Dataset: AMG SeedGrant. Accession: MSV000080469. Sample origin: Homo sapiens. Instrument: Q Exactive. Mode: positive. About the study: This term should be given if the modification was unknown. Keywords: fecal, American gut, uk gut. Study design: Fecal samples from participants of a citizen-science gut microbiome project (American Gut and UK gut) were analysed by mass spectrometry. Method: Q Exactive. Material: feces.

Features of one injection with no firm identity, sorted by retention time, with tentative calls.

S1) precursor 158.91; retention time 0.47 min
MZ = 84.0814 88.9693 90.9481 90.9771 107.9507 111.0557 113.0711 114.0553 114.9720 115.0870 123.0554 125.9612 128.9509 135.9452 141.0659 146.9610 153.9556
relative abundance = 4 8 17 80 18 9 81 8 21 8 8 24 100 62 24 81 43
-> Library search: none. No formula scored well.

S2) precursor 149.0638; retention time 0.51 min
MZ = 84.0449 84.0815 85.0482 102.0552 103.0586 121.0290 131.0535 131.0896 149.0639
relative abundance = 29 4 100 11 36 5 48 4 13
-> Ion formula C5H10NO4+; adduct and structure open. What was isolated is the M+1 isotope of that ion.

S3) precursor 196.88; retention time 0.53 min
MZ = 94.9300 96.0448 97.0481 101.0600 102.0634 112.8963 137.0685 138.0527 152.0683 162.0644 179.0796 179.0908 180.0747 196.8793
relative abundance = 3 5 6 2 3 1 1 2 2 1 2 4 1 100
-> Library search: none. No formula scored well.

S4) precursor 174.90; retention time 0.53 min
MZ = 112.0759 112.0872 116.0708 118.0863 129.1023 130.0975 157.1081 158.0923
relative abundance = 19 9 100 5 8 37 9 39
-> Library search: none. No formula scored well.

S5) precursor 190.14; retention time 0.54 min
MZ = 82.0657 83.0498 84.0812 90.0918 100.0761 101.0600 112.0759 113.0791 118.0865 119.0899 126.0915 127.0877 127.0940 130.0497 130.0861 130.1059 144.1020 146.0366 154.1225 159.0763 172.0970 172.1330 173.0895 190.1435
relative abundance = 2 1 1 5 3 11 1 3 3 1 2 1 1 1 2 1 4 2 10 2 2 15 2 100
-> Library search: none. No formula scored well.

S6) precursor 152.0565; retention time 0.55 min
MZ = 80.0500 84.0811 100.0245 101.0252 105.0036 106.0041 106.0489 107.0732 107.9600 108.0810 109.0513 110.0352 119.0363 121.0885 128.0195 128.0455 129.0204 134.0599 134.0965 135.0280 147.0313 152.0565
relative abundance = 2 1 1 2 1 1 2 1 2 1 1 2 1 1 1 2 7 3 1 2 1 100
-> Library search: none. No formula scored well.

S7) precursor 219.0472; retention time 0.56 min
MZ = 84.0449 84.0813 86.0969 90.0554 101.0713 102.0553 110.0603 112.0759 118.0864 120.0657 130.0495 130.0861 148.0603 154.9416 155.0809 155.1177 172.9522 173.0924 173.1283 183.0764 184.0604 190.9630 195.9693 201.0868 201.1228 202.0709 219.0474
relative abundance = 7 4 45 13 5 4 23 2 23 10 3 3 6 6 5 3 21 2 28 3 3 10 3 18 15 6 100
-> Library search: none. No formula scored well.

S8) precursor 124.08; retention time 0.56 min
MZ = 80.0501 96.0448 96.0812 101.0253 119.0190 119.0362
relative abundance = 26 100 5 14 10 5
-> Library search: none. No formula scored well.

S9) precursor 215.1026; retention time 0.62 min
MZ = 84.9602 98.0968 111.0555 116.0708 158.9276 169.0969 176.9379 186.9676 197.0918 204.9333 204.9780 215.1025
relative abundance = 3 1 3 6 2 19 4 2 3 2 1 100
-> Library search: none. No formula scored well. By mass alone: 116.0708 C5H10NO2+, 111.0555 C5H7N2O+.

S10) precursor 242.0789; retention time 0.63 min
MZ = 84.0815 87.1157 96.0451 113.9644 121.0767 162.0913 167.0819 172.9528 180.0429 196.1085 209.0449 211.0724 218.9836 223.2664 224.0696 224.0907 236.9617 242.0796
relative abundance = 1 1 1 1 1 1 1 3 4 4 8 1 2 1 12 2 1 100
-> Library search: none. No formula scored well. By mass alone: 96.0451 C5H6NO+, 84.0815 C5H10N+.

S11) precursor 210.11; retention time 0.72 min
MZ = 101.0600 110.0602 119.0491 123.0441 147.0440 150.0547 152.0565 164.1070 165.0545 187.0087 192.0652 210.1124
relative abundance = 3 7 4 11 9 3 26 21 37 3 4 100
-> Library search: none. No formula scored well. By mass alone: 101.0600 C5H9O2+.

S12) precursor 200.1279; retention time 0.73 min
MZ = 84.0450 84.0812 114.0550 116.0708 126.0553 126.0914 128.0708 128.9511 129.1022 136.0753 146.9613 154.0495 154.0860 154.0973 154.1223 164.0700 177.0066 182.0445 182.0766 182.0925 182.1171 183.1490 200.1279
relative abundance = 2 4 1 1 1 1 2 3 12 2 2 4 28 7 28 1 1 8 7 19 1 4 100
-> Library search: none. No formula scored well. By mass alone: 154.0973 C7H12N3O+, 129.1022 C6H13N2O+, 128.0708 C6H10NO2+, 126.0914 C7H12NO+, 116.0708 C5H10NO2+, 84.0812 C5H10N+, 84.0450 C4H6NO+.

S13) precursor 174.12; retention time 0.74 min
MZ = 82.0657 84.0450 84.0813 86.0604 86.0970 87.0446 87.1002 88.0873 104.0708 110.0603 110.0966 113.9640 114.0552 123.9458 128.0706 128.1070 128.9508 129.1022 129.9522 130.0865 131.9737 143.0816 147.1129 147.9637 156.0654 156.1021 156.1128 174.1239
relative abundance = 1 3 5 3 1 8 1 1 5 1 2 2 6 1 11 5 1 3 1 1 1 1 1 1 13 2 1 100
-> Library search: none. No formula scored well.

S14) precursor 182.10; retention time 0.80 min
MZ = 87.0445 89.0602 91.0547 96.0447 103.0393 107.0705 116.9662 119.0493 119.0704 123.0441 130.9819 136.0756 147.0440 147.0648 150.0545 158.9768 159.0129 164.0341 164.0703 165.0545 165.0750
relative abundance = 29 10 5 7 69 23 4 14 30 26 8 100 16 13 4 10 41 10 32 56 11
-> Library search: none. No formula scored well.

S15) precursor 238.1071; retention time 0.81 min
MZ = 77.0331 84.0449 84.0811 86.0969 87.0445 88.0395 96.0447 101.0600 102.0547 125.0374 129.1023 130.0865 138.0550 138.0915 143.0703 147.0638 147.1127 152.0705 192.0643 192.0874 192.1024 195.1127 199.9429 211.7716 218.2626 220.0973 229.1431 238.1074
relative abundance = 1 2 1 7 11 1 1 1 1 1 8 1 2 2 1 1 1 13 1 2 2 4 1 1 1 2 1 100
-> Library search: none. No formula scored well. By mass alone: 147.1127 C6H15N2O2+, 143.0703 C7H11O3+, 138.0915 C8H12NO+, 138.0550 C7H8NO2+, 130.0865 C6H12NO2+, 129.1023 C6H13N2O+, 102.0547 C4H8NO2+, 101.0600 C5H9O2+, 96.0447 C5H6NO+, 88.0395 C3H6NO2+, 87.0445 C4H7O2+, 86.0969 C5H12N+, 84.0811 C5H10N+, 84.0449 C4H6NO+.

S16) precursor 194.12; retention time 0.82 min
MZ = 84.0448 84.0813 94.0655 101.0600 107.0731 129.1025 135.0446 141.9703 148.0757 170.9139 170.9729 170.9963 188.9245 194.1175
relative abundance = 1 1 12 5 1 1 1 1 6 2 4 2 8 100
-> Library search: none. No formula scored well.
